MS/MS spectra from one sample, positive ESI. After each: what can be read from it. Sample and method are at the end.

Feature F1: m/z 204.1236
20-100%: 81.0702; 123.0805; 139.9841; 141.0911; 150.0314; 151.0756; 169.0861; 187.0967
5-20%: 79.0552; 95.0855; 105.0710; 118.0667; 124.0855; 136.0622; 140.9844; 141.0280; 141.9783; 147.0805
Likely formula C9H14O4 ([M+NH4]+, ion C9H18NO4+). Retention time: 123 s.
Peak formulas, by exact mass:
- 79.0552 = C6H7+
- 81.0702 = C6H9+
- 95.0855 = C7H11+
- 123.0805 = C8H11O+
- 141.0911 = C8H13O2+
- 151.0756 = C9H11O2+
- 169.0861 = C9H13O3+
- 187.0967 = C9H15O4+

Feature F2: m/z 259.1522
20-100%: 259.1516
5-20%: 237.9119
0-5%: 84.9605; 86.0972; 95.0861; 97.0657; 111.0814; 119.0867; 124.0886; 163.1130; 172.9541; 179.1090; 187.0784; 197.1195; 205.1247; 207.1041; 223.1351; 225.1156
By mass alone: 95.0861 C7H11+, 86.0972 C5H12N+. Possible markers: 86.0972 (leucine or isoleucine immonium). Retention time: 123 s.

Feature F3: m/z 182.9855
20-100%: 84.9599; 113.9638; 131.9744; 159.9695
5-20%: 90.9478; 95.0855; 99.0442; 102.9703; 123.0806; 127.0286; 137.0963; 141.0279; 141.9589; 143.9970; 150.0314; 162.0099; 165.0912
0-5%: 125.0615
Likely inorganic or metal-containing ion. Retention time: 123 s.

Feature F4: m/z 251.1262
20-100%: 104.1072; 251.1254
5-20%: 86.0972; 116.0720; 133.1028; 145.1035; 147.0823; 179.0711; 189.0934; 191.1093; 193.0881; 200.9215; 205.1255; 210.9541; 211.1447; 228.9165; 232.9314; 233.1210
By mass alone: 104.1072 C5H14NO+, 86.0972 C5H12N+. Possible markers: 104.1072 (choline), 86.0972 (leucine or isoleucine immonium). Retention time: 124 s.

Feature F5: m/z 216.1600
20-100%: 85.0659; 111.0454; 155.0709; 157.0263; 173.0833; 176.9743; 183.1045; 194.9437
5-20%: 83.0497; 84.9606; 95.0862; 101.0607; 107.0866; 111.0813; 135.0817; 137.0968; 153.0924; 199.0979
Tentative composition C11H22NO3+. Some main peaks are unassigned, so the spectrum may be mixed. Retention time: 124 s.

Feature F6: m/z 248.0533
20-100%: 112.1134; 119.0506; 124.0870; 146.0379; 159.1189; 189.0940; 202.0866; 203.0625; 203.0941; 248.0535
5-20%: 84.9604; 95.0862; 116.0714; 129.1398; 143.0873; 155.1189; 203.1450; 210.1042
Tentative composition C10H11NNaO5+. A better scan would help confirm this. Some main peaks are unassigned, so the spectrum may be mixed. Retention time: 124 s.

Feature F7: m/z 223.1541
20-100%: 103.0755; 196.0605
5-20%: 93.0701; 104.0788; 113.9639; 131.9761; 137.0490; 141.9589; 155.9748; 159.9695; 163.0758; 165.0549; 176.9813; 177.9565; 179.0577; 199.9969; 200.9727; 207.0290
[M+H]+ of C10H22O5; a weak lead is Tetraglyme, COCCOCCOCCOCCOC or something close to it. Retention time: 125 s.

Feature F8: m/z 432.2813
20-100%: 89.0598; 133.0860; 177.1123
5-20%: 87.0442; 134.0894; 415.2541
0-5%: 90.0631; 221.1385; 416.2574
Likely Nonaethylene glycol, OCCOCCOCCOCCOCCOCCOCCOCCOCCO (C18H38O10, [M+NH4]+). Retention time: 125 s.
Peak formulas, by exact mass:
- 87.0442 = C4H7O2+
- 89.0598 = C4H9O2+ (piece *CCOCCO)
- 133.0860 = C6H13O3+ (piece *CCOCCOCCO)
- 177.1123 = C8H17O4+ (piece *CCOCCOCCOCCO)
- 415.2541 = C18H39O10+
Possible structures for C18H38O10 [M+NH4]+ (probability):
- Nonaethylene glycol, OCCOCCOCCOCCOCCOCCOCCOCCOCCO (0.88)
- none of these (0.12)

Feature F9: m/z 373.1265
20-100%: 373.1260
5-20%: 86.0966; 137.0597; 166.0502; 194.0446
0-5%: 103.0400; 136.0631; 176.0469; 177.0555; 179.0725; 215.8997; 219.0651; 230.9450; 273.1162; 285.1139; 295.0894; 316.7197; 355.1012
By mass alone: 103.0400 C4H7O3+, 86.0966 C5H12N+. Possible markers: 86.0966 (leucine or isoleucine immonium). Retention time: 125 s.

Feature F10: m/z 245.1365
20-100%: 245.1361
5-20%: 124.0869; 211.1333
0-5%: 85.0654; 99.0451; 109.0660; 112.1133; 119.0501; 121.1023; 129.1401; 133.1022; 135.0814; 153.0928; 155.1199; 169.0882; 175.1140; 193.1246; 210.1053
Tentative composition C10H22NaO5+. A better scan would help confirm this. Retention time: 126 s.

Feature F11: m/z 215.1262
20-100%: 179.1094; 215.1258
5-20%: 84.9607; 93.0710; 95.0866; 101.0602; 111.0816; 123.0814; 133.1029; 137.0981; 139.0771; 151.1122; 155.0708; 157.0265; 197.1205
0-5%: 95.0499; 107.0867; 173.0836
Tentative composition C9H20NaO4+. The call may need more than this one scan. Retention time: 127 s.

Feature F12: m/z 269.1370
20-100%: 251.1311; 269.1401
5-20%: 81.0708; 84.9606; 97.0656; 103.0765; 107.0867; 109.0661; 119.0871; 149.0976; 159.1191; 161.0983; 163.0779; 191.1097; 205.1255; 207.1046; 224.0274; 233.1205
By mass alone: 97.0656 C6H9O+, 81.0708 C6H9+. Retention time: 128 s.

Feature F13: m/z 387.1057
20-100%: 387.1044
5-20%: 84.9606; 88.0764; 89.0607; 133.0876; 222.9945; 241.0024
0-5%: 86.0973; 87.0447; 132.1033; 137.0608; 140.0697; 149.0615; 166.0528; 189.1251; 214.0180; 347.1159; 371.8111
By mass alone: 88.0764 C4H10NO+, 87.0447 C4H7O2+, 86.0973 C5H12N+. Retention time: 128 s.

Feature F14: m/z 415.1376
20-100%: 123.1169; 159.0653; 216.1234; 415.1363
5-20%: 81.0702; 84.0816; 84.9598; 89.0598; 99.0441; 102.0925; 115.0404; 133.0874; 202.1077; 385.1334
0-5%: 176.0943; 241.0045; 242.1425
By mass alone: 123.1169 C9H15+, 89.0598 C4H9O2+, 84.0816 C5H10N+, 81.0702 C6H9+. Retention time: 128 s.

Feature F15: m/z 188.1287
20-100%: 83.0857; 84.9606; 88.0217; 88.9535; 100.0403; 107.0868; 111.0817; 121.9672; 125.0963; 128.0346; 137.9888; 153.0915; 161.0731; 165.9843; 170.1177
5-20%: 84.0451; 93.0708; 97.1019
Composition C9H18NO3+; not identified further. Retention time: 129 s.

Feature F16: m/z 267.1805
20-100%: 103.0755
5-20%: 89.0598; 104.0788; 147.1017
Likely 2,5,8,11,14,17-Hexaoxaoctadecane, COCCOCCOCCOCCOCCOC (C12H26O6, [M+H]+). Likely class: Organooxygen compounds. Retention time: 129 s.
Peak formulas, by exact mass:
- 89.0598 = C4H9O2+ (piece *COCCOC)
- 103.0755 = C5H11O2+ (piece *CCOCCOC)
- 147.1017 = C7H15O3+ (piece *CCOCCOCCOC)
Possible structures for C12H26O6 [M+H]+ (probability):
- 2,5,8,11,14,17-Hexaoxaoctadecane, COCCOCCOCCOCCOCCOC (0.73)
- none of these (0.27)

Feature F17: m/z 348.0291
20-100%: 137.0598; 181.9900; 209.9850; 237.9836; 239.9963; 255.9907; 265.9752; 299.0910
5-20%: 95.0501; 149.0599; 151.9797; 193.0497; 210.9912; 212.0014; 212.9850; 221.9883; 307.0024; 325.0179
Ranked ion formulas (unconfirmed): C14H10N3O6S+ 0.69. Top candidate: [M+H]+ of C14H9N3O6S. Assuming C14H10N3O6S+: assigned ions: 307.0024 C12H7N2O6S+, 255.9907 C9H6NO6S+, 239.9963 C9H6NO5S+, 212.9850 C8H5O5S+, 212.0014 C8H6NO4S+, 181.9900 C7H4NO3S+. Retention time: 129 s.

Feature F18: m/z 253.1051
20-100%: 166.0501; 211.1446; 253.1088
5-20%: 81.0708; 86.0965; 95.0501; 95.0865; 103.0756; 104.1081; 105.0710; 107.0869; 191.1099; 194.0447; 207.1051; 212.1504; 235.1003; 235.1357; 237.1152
By mass alone: 103.0756 C5H11O2+, 95.0865 C7H11+, 95.0501 C6H7O+, 86.0965 C5H12N+, 81.0708 C6H9+. Possible markers: 86.0965 (leucine or isoleucine immonium). Retention time: 130 s.

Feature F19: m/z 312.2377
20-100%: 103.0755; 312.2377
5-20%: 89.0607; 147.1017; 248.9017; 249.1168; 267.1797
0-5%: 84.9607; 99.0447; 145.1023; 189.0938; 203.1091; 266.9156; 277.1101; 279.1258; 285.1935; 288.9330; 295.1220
Neutral losses: C2H7N to 267.1797. By mass alone: 99.0447 C5H7O2+. Retention time: 130 s.

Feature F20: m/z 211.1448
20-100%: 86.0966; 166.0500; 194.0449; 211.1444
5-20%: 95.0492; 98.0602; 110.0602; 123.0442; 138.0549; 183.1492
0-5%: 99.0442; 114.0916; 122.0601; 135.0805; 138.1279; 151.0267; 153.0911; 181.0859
Likely formula C11H18N2O2 ([M+H]+, ion C11H19N2O2+). Retention time: 131 s.
Peak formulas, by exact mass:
- 86.0966 = C5H12N+
- 95.0492 = C6H7O+
- 98.0602 = C5H8NO+
- 99.0442 = C5H7O2+
- 110.0602 = C6H8NO+
- 114.0916 = C6H12NO+
- 122.0601 = C7H8NO+
- 123.0442 = C7H7O2+
- 135.0805 = C9H11O+
- 138.0549 = C7H8NO2+
- 138.1279 = C9H16N+
- 153.0911 = C9H13O2+
- 183.1492 = C10H19N2O+
- 211.1444 = C11H19N2O2+ precursor

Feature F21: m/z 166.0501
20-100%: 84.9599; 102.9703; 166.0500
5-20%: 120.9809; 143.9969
Probably not a sample metabolite as such: calcium adduct ion, CaC2H12N3O3+. Retention time: 131 s.

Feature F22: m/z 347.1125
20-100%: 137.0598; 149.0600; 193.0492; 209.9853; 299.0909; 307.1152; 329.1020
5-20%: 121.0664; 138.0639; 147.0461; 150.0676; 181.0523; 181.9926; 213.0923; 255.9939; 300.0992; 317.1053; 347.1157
Composition C18H19O7+; not identified further. Retention time: 131 s.
Peak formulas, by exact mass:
- 137.0598 = C8H9O2+
- 149.0600 = C9H9O2+
- 150.0676 = C9H10O2+•
- 193.0492 = C10H9O4+
- 213.0923 = C14H13O2+
- 299.0909 = C17H15O5+
- 300.0992 = C17H16O5+•
- 329.1020 = C18H17O6+
- 347.1157 = C18H19O7+ precursor
Possible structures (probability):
- guaiacylglycerol-beta-vanillic acid ether, COc1cc(C(O)C(CO)Oc2ccc(C(=O)O)cc2OC)ccc1O as [M+H-H2O]+ (0.27)
- COc1cc(C2Oc3cc(C=O)cc(OC)c3OC2CO)ccc1O as [M+H]+ (0.05)
- COc1cc(C2Oc3c(OC)cc(C(=O)O)cc3C2CO)ccc1O as [M+H]+ (0.05)
- none of these (0.63)

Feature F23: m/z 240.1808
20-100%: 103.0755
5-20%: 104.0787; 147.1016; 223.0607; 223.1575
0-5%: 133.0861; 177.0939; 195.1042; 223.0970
Tetraglyme, COCCOCCOCCOCCOC; C10H22O5, [M+NH4]+. No standard was run. Likely class: Organooxygen compounds. A better scan would help confirm this. Retention time: 132 s.
Peak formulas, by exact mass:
- 103.0755 = C5H11O2+ (piece *CCOCCOC)
- 147.1016 = C7H15O3+ (piece *CCOCCOCCOC)
Possible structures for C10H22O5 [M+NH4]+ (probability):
- Tetraglyme, COCCOCCOCCOCCOC (0.91)
- none of these (0.09)

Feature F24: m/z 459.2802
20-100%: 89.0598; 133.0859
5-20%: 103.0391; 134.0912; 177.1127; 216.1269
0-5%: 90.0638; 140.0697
Likely decaethylene glycol, OCCOCCOCCOCCOCCOCCOCCOCCOCCOCCO (C20H42O11, [M+H]+). Retention time: 132 s.
Peak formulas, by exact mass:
- 89.0598 = C4H9O2+ (piece *CCOCCO)
- 103.0391 = C4H7O3+
- 133.0859 = C6H13O3+ (piece *CCOCCOCCO)
- 177.1127 = C8H17O4+ (piece *CCOCCOCCOCCO)
Possible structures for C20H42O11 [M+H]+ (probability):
- decaethylene glycol, OCCOCCOCCOCCOCCOCCOCCOCCOCCOCCO (0.89)
- none of these (0.11)

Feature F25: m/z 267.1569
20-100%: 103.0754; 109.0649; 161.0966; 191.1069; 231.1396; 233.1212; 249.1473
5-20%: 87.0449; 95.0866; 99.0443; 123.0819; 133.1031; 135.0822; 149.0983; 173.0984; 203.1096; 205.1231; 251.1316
Neutral losses: H2O to 249.1473. By mass alone: 99.0443 C5H7O2+, 87.0449 C4H7O2+. Retention time: 133 s.

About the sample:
Organism: Zea mays with Bacillus subtilis
Mass spectrometer: Q-Exactive
Preparation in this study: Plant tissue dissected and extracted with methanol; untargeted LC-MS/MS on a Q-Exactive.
Material: corn plant tissue
Extract: methanol
Treatment: Bacillus subtilis inoculation
Dataset: Corn-Bacillus Interaction V
Tags: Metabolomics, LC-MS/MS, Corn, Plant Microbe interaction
